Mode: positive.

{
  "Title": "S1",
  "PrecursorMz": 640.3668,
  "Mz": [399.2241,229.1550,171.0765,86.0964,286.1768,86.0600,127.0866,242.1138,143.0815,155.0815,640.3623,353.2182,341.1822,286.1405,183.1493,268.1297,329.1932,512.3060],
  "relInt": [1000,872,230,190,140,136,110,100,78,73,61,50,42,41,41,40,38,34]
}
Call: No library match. No formula scored well. Fragments with one fitting formula: 171.0765 C7H11N2O3+, 143.0815 C6H11N2O2+, 86.0964 C5H12N+, 86.0600 C4H8NO+. Retention 247 s.

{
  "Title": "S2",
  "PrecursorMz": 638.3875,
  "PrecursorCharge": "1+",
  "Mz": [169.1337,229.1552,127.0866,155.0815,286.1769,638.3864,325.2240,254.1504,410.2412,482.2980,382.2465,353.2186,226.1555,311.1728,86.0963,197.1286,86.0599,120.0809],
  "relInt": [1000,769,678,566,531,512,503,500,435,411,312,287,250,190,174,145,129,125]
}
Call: Best ion formula, uncertain: C30H52N7O8+. (p = 0.52). Retention 259 s.
Fragment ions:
86.0599 = C4H8NO+
86.0963 = C5H12N+
120.0809 = C8H10N+
169.1337 = C9H17N2O+
197.1286 = C10H17N2O2+
226.1555 = C11H20N3O2+
229.1552 = C11H21N2O3+
254.1504 = C12H20N3O3+
325.2240 = C16H29N4O3+
482.2980 = C23H40N5O6+
638.3864 = precursor

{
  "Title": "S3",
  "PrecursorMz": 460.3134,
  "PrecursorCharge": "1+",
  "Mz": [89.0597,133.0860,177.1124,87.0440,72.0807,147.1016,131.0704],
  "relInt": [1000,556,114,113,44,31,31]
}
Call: [M+NH4]+ of C20H42O10; a weak lead is OCCOCCOCCOCCOCCCCOCCOCCOCCOCCO or something close to it. Likely class: Organooxygen compounds. (p = 0.52). Retention 264 s.
Possible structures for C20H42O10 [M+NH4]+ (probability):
OCCOCCOCCOCCOCCCCOCCOCCOCCOCCO, p=0.44
PEG-10EO, CCOCCOCCOCCOCCOCCOCCOCCOCCOCCO, p=0.08
other, p=0.48
Fragment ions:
87.0440 = C4H7O2+
89.0597 = C4H9O2+
133.0860 = C6H13O3+
177.1124 = C8H17O4+

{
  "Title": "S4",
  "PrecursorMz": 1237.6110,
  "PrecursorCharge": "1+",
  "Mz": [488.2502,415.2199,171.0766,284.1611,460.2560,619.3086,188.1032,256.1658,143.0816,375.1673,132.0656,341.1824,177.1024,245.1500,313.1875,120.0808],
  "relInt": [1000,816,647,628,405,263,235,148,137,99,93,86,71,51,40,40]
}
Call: Ion C58H85N12O18+, likely [2M+H]+ of C29H42N6O9; structure open. Another ion of the same compound would help confirm this. (p = 0.89). Retention 244 s.
Fragment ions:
132.0656 = C5H10NO3+
143.0816 = C6H11N2O2+
171.0766 = C7H11N2O3+
177.1024 = C10H13N2O+
188.1032 = C7H14N3O3+
245.1500 = C11H21N2O4+
256.1658 = C12H22N3O3+

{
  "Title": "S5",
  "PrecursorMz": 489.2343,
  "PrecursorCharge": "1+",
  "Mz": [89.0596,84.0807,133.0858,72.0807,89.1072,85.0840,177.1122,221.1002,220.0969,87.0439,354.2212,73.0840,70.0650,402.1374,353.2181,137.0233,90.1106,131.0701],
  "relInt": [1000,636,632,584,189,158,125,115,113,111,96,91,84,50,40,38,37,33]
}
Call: Best ion formula, uncertain: C24H33N4O7+. A better scan would help confirm this. (p = 0.70). Retention 251 s.
Fragment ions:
70.0650 = C4H8N+
72.0807 = C4H10N+
84.0807 = C5H10N+
87.0439 = C4H7O2+
89.1072 = C4H13N2+
220.0969 = C12H14NO3+
353.2181 = C17H29N4O4+

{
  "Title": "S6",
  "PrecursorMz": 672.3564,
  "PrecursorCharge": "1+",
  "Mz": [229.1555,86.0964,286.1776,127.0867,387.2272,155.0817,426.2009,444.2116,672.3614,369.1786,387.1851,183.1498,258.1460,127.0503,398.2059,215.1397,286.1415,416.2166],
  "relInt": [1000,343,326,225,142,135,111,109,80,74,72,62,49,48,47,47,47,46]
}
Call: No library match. No formula scored well. Fragments with one fitting formula: 86.0964 C5H12N+. Retention 254 s.

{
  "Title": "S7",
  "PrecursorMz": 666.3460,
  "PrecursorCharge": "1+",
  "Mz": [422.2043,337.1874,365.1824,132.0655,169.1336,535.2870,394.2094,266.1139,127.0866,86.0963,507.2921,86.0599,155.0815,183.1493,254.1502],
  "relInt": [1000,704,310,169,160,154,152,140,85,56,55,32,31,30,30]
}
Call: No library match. No formula scored well. Fragments with one fitting formula: 169.1336 C9H17N2O+, 132.0655 C5H10NO3+, 86.0963 C5H12N+. Retention 245 s.

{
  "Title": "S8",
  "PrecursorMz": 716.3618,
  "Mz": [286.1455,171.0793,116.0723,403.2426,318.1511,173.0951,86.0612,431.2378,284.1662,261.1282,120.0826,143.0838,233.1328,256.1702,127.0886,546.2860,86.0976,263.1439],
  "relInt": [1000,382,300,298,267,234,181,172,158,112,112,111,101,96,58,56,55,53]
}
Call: Ion C34H50N7O10+, likely [M+H]+ of C34H49N7O10; structure open. (p = 0.83). Retention 250 s.
Fragment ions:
171.0793 = C10H9N3+•
173.0951 = C10H11N3+•
233.1328 = C18H17+
256.1702 = C17H22NO+
261.1282 = C19H17O+
263.1439 = C19H19O+
286.1455 = C20H18N2+•

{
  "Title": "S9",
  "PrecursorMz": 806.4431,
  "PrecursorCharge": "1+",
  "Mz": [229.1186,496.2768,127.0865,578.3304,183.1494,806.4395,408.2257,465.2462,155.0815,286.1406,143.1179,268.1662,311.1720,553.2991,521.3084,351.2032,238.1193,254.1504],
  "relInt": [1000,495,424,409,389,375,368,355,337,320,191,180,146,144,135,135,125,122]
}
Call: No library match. No formula scored well. Fragments with one fitting formula: 143.1179 C7H15N2O+. Retention 253 s.

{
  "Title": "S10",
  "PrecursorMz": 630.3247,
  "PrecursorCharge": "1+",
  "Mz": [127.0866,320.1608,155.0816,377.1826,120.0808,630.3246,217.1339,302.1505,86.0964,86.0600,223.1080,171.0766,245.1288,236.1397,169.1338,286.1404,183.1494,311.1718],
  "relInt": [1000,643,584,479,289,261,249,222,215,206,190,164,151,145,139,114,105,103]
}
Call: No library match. No formula scored well. Fragments with one fitting formula: 171.0766 C7H11N2O3+, 169.1338 C9H17N2O+, 120.0808 C8H10N+, 86.0964 C5H12N+, 86.0600 C4H8NO+. Retention 247 s.

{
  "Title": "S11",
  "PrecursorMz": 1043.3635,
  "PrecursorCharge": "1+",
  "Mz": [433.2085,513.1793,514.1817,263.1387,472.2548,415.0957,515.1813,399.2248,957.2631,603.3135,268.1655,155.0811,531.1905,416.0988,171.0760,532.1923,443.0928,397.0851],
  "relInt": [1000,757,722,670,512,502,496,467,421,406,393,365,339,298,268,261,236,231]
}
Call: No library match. No formula scored well. Fragments with one fitting formula: 171.0760 C7H11N2O3+. Retention 266 s.

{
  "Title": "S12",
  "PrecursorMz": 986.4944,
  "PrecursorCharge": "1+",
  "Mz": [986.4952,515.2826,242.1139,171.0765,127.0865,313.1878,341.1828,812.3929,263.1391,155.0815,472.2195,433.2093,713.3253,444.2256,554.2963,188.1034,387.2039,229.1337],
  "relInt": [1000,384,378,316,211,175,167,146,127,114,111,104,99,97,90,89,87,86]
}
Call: Best ion formula, uncertain: C45H73KN9O13+. Another ion of the same compound would help confirm this. (p = 0.57). Retention 245 s.
Fragment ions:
188.1034 = C7H14N3O3+
229.1337 = C14H17N2O+
242.1139 = C10H16N3O4+
986.4952 = precursor

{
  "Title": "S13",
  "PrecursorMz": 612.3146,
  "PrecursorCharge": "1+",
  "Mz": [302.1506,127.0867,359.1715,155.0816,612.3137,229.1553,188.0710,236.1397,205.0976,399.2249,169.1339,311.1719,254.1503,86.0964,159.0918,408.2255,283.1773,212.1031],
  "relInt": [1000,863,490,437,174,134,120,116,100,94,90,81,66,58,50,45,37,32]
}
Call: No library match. Tentative formulas, best first: C29H46N3O11+ (score 0.14, explains 100%). Fragments with one fitting formula: 169.1339 C9H17N2O+, 159.0918 C10H11N2+, 86.0964 C5H12N+. Retention 263 s.

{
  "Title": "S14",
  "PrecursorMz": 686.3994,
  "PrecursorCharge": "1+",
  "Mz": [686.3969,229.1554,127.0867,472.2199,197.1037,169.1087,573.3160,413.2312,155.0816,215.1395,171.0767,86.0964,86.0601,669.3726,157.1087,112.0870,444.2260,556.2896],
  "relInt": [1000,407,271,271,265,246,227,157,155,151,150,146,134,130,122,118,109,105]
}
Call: [M+H]+ of C33H51N9O7; a weak lead is CCC(C)C(NC(=O)C1CCCN1C(=O)C(Cc1ccccc1)NC(=O)C1CCCN1C(=O)CNC(=O)C(N)CCCNC(=N)N)C(=O)O or something close to it. Likely class: Polypeptides. (p = 0.51). Retention 255 s.
Possible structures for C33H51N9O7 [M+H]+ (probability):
CCC(C)C(NC(=O)C1CCCN1C(=O)C(Cc1ccccc1)NC(=O)C1CCCN1C(=O)CNC(=O)C(N)CCCNC(=N)N)C(=O)O, p=0.36
other, p=0.64
Fragment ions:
86.0601 = C4H8NO+
86.0964 = C5H12N+
112.0870 = C5H10N3+
157.1087 = C6H13N4O+
169.1087 = C7H13N4O+
171.0767 = C7H11N2O3+
197.1037 = C8H13N4O2+
215.1395 = C10H19N2O3+
229.1554 = C11H21N2O3+
472.2199 = C23H30N5O6+
573.3160 = C27H41N8O6+
669.3726 = C33H49N8O7+ loss of NH3
686.3969 = precursor

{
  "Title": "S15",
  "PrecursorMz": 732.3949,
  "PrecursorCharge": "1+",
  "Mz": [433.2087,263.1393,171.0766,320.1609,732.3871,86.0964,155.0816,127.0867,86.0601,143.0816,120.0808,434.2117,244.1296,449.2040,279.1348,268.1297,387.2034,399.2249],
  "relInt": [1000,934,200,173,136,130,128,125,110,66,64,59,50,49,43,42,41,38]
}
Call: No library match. No formula scored well. Fragments with one fitting formula: 171.0766 C7H11N2O3+, 143.0816 C6H11N2O2+, 120.0808 C8H10N+, 86.0964 C5H12N+, 86.0601 C4H8NO+. Retention 265 s.

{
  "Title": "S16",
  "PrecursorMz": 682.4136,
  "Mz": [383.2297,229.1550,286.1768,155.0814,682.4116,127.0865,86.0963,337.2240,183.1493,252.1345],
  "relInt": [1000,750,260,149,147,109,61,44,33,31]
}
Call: Best ion formula, uncertain: C32H56N7O9+. Another ion of the same compound would help confirm this. (p = 0.56). Retention 263 s.
Fragment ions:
86.0963 = C5H12N+
229.1550 = C11H21N2O3+
337.2240 = C17H29N4O3+
383.2297 = C18H31N4O5+
682.4116 = precursor

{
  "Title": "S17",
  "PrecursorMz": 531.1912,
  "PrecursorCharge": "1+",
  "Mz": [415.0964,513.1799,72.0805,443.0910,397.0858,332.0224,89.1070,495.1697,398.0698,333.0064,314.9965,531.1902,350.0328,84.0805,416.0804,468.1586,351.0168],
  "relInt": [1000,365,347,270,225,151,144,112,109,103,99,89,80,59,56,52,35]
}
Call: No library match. Tentative formulas, best first: C23H25F2N8O5+ (score 0.84, explains 100%); C25H31N4O7S+ (score 0.11, explains 98%). If right, neutral C23H24F2N8O5, [M+H]+. If C23H25F2N8O5+: fragment formulas: 513.1799 C23H23F2N8O4+, 495.1697 C23H21F2N8O3+, 468.1586 C22H20F2N7O3+, 443.0910 C19H13F2N6O5+, 416.0804 C18H12F2N5O5+, 415.0964 C18H13F2N6O4+, 398.0698 C18H10F2N5O4+, 397.0858 C18H11F2N6O3+, 350.0328 C13H6F2N5O5+, 89.1070 C4H13N2+, 84.0805 C5H10N+, 72.0805 C4H10N+. Mass differences fit H2O to 513.1799, 2 H2O to 495.1697. Retention 266 s.

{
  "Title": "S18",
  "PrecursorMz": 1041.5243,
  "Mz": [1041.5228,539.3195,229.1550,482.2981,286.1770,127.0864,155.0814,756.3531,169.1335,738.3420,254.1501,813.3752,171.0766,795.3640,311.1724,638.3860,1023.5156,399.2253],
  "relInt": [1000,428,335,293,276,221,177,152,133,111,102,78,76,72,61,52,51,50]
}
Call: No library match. No formula scored well. Mass differences fit H2O to 1023.5156. Fragments with one fitting formula: 171.0766 C7H11N2O3+, 169.1335 C9H17N2O+. Retention 257 s.

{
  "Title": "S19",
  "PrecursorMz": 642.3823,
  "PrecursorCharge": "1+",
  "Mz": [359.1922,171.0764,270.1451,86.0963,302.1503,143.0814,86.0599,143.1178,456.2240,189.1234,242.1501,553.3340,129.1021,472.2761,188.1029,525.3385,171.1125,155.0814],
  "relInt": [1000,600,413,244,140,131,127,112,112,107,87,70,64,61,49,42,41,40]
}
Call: Ion C29H52N7O9+, likely [M+H]+ of C29H51N7O9; structure open. Likely class: Carboxylic acids and derivatives. (p = 0.83). Retention 262 s.
Fragment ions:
86.0599 = C4H8NO+
86.0963 = C5H12N+
129.1021 = C6H13N2O+
143.0814 = C6H11N2O2+
143.1178 = C7H15N2O+
171.0764 = C7H11N2O3+
171.1125 = C8H15N2O2+
188.1029 = C7H14N3O3+
189.1234 = C8H17N2O3+
242.1501 = C11H20N3O3+
270.1451 = C12H20N3O4+
302.1503 = C16H20N3O3+
359.1922 = C15H27N4O6+
456.2240 = C22H34NO9+
472.2761 = C21H38N5O7+
525.3385 = C25H45N6O6+
553.3340 = C26H45N6O7+ loss of C3H7NO2

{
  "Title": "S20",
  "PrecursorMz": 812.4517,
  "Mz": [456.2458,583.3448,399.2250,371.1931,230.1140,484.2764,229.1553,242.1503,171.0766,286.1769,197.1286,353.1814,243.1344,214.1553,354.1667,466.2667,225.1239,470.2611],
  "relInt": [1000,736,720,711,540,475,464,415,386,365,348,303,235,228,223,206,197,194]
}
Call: Best ion formula, uncertain: C36H62N9O12+. A better scan would help confirm this. (p = 0.72). Retention 243 s.
Fragment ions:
171.0766 = C7H11N2O3+
197.1286 = C10H17N2O2+
214.1553 = C10H20N3O2+
225.1239 = C11H17N2O3+
229.1553 = C11H21N2O3+
230.1140 = C9H16N3O4+
242.1503 = C11H20N3O3+

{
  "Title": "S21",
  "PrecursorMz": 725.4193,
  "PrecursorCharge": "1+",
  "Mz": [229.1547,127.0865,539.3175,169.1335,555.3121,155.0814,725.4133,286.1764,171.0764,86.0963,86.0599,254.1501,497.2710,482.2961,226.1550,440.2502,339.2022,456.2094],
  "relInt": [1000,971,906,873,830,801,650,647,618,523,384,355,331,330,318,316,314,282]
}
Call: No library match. Tentative formulas, best first: C32H61N4O14+ (score 0.14, explains 100%). Fragments with one fitting formula: 171.0764 C7H11N2O3+, 169.1335 C9H17N2O+, 86.0963 C5H12N+, 86.0599 C4H8NO+. Retention 262 s.

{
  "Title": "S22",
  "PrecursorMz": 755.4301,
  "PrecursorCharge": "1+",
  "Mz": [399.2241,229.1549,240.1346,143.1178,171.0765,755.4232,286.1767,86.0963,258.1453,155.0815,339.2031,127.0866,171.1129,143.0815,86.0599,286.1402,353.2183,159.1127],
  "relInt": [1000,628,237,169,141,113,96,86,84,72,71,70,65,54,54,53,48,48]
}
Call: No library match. No formula scored well. Fragments with one fitting formula: 171.1129 C8H15N2O2+, 171.0765 C7H11N2O3+, 143.1178 C7H15N2O+, 143.0815 C6H11N2O2+, 86.0963 C5H12N+, 86.0599 C4H8NO+. Retention 256 s.

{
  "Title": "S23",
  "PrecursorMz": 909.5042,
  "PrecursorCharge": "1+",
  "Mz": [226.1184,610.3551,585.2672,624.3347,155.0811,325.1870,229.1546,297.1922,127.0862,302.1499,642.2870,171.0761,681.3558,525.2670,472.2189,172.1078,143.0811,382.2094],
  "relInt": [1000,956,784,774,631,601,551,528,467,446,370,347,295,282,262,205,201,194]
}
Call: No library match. No formula scored well. Fragments with one fitting formula: 172.1078 C7H14N3O2+, 171.0761 C7H11N2O3+, 143.0811 C6H11N2O2+. Retention 263 s.

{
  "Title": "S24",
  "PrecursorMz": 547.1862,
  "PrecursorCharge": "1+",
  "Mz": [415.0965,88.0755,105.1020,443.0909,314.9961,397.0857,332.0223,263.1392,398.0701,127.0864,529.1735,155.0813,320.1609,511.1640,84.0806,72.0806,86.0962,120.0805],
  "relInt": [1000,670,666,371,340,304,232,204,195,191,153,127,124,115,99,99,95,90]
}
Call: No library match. Tentative formulas, best first: C25H31N4O8S+ (score 0.28, explains 100%). Mass differences fit 2 H2O to 511.1640. Fragments with one fitting formula: 120.0805 C8H10N+, 105.1020 C4H13N2O+, 88.0755 C4H10NO+, 86.0962 C5H12N+, 84.0806 C5H10N+, 72.0806 C4H10N+. Retention 263 s.

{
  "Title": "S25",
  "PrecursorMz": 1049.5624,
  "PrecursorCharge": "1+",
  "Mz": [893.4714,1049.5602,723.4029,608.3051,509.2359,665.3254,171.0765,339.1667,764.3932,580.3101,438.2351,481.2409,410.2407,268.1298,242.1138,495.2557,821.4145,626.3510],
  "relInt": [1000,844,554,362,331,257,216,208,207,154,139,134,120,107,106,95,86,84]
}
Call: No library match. No formula scored well. Fragments with one fitting formula: 171.0765 C7H11N2O3+. Retention 243 s.

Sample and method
Sample origin: Burkholderia
MS platform: Orbitrap ID-X
Medium: 2S4G
Method: Orbitrap ID-X LC-MS/MS
Extract: XAD resin
Title: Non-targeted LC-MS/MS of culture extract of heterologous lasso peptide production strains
